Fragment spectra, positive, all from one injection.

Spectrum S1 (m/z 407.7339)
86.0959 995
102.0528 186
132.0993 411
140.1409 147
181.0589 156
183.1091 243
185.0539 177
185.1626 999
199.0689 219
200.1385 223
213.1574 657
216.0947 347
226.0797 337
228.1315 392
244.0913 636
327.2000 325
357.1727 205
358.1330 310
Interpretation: By mass alone: 86.0959 C5H12N+. Commonly read as 86.0959 (leucine or isoleucine immonium), though other structures fit. Retention 4.1 min.

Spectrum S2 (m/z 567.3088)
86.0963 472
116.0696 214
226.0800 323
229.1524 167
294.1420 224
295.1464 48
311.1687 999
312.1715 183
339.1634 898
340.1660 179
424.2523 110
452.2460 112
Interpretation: By mass alone: 116.0696 C5H10NO2+, 86.0963 C5H12N+. Commonly read as 86.0963 (leucine or isoleucine immonium), though other structures fit. Retention 4.1 min.

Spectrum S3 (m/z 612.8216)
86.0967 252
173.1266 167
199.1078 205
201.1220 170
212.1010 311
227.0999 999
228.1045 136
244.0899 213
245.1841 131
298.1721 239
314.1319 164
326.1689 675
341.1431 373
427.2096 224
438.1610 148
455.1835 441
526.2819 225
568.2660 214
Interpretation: By mass alone: 86.0967 C5H12N+. Commonly read as 86.0967 (leucine or isoleucine immonium), though other structures fit. Retention 4.2 min.

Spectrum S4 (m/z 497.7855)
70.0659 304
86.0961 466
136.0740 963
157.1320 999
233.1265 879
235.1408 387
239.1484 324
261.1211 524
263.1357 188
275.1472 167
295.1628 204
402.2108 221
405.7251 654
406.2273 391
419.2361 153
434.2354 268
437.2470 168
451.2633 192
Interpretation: By mass alone: 86.0961 C5H12N+, 70.0659 C4H8N+. Commonly read as 86.0961 (leucine or isoleucine immonium), 70.0659 (proline immonium), though other structures fit. Retention 4.2 min.

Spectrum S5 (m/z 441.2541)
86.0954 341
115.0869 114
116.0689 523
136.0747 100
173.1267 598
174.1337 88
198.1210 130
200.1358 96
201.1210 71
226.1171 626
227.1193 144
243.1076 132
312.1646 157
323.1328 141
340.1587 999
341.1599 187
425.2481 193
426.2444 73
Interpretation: By mass alone: 115.0869 C5H11N2O+, 86.0954 C5H12N+. Commonly read as 86.0954 (leucine or isoleucine immonium), though other structures fit. Retention 4.2 min.

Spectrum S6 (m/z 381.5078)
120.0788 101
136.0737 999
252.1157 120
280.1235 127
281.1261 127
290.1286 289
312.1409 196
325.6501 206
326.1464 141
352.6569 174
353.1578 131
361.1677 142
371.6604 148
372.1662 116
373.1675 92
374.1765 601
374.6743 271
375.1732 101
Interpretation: No confident match or formula. Retention 4.3 min.

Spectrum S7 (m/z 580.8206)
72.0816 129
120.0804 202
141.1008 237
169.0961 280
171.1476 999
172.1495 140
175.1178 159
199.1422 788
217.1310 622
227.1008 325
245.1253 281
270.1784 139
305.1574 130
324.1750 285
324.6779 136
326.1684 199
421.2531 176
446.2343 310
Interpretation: By mass alone: 120.0804 C8H10N+, 72.0816 C4H10N+. Commonly read as 120.0804 (phenylalanine immonium), though other structures fit. Retention 4.4 min.

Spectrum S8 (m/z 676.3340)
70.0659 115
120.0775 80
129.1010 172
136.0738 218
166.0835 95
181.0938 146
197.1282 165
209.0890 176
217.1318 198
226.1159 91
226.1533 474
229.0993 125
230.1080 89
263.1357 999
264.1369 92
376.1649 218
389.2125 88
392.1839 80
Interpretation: By mass alone: 70.0659 C4H8N+. Retention 4.4 min.

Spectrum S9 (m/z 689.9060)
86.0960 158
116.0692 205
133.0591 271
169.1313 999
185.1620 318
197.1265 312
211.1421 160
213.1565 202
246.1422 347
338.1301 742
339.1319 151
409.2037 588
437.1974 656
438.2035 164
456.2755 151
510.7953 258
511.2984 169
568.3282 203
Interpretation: By mass alone: 86.0960 C5H12N+. Commonly read as 86.0960 (leucine or isoleucine immonium), though other structures fit. Retention 4.5 min.

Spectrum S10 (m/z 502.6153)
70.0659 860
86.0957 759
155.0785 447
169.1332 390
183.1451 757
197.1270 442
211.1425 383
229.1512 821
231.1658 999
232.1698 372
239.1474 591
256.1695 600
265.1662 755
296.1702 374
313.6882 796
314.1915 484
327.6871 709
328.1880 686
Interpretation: By mass alone: 86.0957 C5H12N+, 70.0659 C4H8N+. Commonly read as 86.0957 (leucine or isoleucine immonium), 70.0659 (proline immonium), though other structures fit. Retention 4.5 min.

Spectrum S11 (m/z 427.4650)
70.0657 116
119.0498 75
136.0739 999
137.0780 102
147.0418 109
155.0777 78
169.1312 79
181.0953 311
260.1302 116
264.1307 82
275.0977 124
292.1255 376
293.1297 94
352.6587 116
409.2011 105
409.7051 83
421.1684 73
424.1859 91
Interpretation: By mass alone: 70.0657 C4H8N+. Retention 4.6 min.

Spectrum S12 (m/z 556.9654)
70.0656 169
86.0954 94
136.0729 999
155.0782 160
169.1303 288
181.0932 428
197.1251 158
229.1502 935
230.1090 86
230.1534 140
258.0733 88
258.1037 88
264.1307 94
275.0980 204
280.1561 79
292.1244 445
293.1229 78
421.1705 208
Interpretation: By mass alone: 86.0954 C5H12N+, 70.0656 C4H8N+. Commonly read as 70.0656 (proline immonium), though other structures fit. Retention 4.6 min.

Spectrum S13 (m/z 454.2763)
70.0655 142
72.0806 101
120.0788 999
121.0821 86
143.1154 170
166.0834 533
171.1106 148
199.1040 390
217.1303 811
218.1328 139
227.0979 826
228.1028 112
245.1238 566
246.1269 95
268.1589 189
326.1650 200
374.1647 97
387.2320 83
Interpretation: By mass alone: 72.0806 C4H10N+, 70.0655 C4H8N+. Retention 4.6 min.

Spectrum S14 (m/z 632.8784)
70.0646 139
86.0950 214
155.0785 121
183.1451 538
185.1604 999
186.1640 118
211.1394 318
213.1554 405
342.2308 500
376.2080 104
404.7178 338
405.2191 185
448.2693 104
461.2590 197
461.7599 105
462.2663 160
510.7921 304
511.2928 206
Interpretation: By mass alone: 70.0646 C4H8N+. Retention 4.7 min.

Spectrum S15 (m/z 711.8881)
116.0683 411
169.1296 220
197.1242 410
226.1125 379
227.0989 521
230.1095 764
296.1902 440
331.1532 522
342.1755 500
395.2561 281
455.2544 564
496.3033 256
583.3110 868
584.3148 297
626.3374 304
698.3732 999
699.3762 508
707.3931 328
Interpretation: Not annotated. Retention 4.7 min.

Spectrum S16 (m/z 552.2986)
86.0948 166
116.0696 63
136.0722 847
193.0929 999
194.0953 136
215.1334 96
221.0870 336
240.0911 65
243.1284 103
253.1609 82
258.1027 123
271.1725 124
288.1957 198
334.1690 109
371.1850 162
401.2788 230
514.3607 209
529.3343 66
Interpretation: Formula candidates: C29H46NO7S+ (81% of fragment height). By mass alone: 116.0696 C5H10NO2+. Retention 4.7 min.

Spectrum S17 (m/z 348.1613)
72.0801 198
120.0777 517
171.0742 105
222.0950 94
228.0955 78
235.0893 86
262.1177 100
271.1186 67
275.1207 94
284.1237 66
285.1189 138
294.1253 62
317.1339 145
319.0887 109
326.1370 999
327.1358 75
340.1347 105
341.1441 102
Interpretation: By mass alone: 72.0801 C4H10N+. Retention 4.7 min.

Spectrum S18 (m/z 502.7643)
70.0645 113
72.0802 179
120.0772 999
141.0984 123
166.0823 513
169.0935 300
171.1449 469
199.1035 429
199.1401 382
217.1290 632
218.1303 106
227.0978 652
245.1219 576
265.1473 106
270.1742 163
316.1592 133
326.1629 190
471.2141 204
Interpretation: By mass alone: 72.0802 C4H10N+, 70.0645 C4H8N+. Retention 4.8 min.

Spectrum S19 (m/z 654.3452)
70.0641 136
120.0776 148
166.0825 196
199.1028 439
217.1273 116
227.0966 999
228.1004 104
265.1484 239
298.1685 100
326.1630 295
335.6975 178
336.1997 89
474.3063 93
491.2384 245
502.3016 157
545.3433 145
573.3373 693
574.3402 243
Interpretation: By mass alone: 70.0641 C4H8N+. Retention 4.8 min.

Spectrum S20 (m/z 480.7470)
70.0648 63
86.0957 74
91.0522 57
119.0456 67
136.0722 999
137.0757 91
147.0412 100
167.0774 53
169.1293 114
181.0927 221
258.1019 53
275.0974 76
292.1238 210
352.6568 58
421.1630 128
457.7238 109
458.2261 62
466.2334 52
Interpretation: By mass alone: 86.0957 C5H12N+, 70.0648 C4H8N+. Retention 4.9 min.

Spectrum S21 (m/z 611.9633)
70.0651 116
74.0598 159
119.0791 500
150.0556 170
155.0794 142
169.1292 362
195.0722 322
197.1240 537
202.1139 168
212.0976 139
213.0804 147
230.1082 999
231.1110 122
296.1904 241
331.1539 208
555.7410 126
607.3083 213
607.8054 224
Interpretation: By mass alone: 74.0598 C3H8NO+, 70.0651 C4H8N+. Retention 5.0 min.

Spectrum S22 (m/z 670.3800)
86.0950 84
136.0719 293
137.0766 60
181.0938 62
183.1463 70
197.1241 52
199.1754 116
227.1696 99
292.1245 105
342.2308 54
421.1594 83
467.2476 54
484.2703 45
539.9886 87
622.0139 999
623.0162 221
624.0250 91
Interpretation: Tentative composition C33H53N5NaO8+. This ion alone may not settle the call. Some main peaks are unassigned, so the spectrum may be mixed. Retention 5.0 min.

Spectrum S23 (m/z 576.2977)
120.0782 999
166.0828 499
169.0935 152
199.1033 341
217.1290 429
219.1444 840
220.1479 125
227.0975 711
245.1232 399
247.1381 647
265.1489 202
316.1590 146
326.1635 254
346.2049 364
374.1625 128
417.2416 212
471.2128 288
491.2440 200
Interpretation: Not annotated. Retention 5.1 min.

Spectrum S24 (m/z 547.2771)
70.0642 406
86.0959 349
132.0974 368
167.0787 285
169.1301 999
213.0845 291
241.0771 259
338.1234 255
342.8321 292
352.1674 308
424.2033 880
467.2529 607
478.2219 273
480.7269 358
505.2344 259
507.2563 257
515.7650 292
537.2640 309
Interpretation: By mass alone: 86.0959 C5H12N+, 70.0642 C4H8N+. Commonly read as 86.0959 (leucine or isoleucine immonium), 70.0642 (proline immonium), though other structures fit. Retention 5.1 min.

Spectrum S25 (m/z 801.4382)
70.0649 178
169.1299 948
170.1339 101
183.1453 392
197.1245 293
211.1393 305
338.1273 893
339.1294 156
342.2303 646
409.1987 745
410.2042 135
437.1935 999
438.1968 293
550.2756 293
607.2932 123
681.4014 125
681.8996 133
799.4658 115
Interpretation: By mass alone: 70.0649 C4H8N+. Commonly read as 70.0649 (proline immonium), though other structures fit. Retention 5.1 min.

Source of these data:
Source given for the study: food metagenome
Instrument: maXis
Sample: setting: solid material, frozen; material: Cheese_sheep_hard; extract: ethanol-water (19:1); method: C18 reverse phase UHPLC, ESI positive, Bruker maXis impact HD
Title: GFOP - Food - Beverage - Data set 1
Accession: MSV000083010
